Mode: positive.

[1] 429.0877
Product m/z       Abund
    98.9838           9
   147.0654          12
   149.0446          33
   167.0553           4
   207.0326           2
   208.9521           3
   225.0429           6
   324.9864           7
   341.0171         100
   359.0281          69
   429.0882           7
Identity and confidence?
Likely siloxane background ion. Confidence 0.95. It comes off at 28.9 min.

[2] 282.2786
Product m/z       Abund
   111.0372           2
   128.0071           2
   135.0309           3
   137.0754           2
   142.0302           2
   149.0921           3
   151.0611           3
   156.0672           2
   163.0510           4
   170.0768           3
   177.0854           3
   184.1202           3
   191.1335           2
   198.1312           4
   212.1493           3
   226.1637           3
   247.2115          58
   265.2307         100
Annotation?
Tentative composition C18H36NO+. Much of the strong signal is not assigned to this ion. It comes off at 30.0 min.

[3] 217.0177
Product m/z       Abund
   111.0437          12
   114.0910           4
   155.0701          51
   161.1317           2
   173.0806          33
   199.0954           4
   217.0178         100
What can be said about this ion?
Fragments with one fitting formula: 111.0437 C6H7O2+. It comes off at 28.1 min.

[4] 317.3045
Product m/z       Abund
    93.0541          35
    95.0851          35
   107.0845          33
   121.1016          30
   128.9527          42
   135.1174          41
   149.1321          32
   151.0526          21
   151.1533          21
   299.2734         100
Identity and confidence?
Ion formula C19H41O3+; adduct and structure open. Confidence 0.95. It comes off at 28.6 min.

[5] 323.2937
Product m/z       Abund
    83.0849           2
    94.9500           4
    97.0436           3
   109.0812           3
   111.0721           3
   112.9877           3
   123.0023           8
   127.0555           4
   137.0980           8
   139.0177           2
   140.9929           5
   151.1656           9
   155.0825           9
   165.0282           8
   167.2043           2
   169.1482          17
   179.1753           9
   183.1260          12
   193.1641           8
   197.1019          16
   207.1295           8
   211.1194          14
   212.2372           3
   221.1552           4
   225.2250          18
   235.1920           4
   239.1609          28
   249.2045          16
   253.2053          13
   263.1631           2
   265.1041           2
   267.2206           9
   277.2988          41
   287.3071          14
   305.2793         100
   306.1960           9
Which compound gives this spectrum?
Ion formula C21H39O2+; adduct and structure open. A better scan would help confirm this. Much of the strong signal is not assigned to this ion. It comes off at 27.7 min.

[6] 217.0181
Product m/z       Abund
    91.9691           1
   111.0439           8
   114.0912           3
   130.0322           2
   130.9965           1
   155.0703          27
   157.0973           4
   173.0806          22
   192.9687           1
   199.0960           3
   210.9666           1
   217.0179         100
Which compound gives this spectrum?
Fragments with one fitting formula: 111.0439 C6H7O2+. It comes off at 29.1 min.

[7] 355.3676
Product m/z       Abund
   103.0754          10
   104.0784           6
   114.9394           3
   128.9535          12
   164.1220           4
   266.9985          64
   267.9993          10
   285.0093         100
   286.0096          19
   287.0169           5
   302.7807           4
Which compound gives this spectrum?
Likely siloxane background ion. Confidence 0.95. It comes off at 30.2 min.

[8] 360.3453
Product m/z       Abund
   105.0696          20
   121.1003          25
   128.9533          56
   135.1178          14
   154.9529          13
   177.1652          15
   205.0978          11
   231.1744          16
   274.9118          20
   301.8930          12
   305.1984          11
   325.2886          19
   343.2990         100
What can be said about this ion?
Tentative composition C21H46NO3+. A better scan would help confirm this. It comes off at 29.8 min.

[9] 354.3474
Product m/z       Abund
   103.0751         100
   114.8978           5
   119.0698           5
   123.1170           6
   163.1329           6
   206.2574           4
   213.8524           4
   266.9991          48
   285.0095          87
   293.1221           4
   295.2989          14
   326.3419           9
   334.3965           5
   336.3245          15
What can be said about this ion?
Fragments with one fitting formula: 123.1170 C9H15+, 119.0698 C5H11O3+, 103.0751 C5H11O2+. It comes off at 27.6 min.

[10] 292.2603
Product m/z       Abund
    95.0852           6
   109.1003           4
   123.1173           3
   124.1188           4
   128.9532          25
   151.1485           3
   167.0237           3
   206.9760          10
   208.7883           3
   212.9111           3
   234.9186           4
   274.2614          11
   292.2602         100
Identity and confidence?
No annotation. It comes off at 28.0 min.

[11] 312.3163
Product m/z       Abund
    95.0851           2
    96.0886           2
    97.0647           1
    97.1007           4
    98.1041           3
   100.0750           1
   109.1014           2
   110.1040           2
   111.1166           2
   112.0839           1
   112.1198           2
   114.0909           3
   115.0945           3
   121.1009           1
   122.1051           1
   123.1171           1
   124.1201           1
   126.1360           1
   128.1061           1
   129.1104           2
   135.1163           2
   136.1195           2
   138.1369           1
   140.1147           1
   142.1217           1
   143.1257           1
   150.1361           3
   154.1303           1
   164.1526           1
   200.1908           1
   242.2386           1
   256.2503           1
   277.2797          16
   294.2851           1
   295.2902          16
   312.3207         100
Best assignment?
Neutral losses: NH3 to 295.2902, H2O + NH3 to 277.2797. Fragments with one fitting formula: 111.1166 C8H15+, 109.1014 C8H13+, 97.1007 C7H13+, 97.0647 C6H9O+, 95.0851 C7H11+. It comes off at 30.3 min.

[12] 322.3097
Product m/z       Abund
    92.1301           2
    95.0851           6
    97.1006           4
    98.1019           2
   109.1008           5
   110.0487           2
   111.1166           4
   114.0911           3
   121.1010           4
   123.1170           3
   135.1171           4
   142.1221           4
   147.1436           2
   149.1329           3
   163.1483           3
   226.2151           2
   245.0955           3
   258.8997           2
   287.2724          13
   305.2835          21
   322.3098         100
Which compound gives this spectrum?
Neutral losses: NH3 to 305.2835, H2O + NH3 to 287.2724. A weak lead: FA 21:2 amide, C21H39NO, [M+H]+. Confidence 0.68. It comes off at 28.7 min.

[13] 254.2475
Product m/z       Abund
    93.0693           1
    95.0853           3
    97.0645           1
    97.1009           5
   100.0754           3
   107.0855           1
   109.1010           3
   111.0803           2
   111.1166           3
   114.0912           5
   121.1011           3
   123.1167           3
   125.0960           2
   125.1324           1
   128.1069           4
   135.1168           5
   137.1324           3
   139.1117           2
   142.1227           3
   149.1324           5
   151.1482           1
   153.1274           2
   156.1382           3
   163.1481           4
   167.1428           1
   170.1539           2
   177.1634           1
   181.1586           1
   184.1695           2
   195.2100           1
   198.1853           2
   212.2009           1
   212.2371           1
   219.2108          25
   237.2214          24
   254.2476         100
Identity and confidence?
Neutral losses: NH3 to 237.2214, H2O + NH3 to 219.2108. A weak lead: FA 16:1 amide, C16H31NO, [M+H]+. Confidence 0.54. It comes off at 28.4 min.

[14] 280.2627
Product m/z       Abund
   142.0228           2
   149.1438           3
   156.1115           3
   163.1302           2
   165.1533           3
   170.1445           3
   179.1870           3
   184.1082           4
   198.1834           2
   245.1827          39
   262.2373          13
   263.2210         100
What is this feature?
Ion formula C18H34NO+; adduct and structure open. A better scan would help confirm this. Much of the strong signal is not assigned to this ion. It comes off at 28.2 min.

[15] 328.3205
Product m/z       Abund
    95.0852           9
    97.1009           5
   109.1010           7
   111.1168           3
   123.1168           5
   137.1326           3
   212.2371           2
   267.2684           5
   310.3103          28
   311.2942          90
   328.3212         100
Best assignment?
Neutral losses: NH3 to 311.2942, H2O to 310.3103. [M+H]+ of C20H41NO2; probably NAE 18:0, CCCCCCCCCCCCCCCCCC(=O)NCCO or a near isomer. Likely class: Organonitrogen compounds. Confidence 0.70. It comes off at 28.1 min.
Structure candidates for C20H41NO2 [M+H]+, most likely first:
  NAE 18:0, CCCCCCCCCCCCCCCCCC(=O)NCCO: 0.70
  something else: 0.30

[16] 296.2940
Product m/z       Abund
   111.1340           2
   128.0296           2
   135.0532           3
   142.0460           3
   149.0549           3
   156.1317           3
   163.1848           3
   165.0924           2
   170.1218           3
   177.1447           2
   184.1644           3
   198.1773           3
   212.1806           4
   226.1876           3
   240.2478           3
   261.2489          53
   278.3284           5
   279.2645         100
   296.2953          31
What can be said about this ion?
Ion formula C19H38NO+; adduct and structure open. A better scan would help confirm this. It comes off at 28.9 min.

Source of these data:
Species: Homo sapiens
Instrument: LTQ Orbitrap Velos
Study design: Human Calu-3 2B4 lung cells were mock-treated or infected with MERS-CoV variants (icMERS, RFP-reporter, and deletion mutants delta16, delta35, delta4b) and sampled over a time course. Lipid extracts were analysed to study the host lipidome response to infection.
Preparation in this study: MPLEx chloroform/methanol extraction; lipid (organic) phase dried and analysed by LC-MS/MS in positive mode on an LTQ Orbitrap Velos.
Material: Calu-3 2B4 cells
Method: lipidomics, positive mode
Treatment: MERS-CoV delta4b mutant infection
Time: 7 hours
Data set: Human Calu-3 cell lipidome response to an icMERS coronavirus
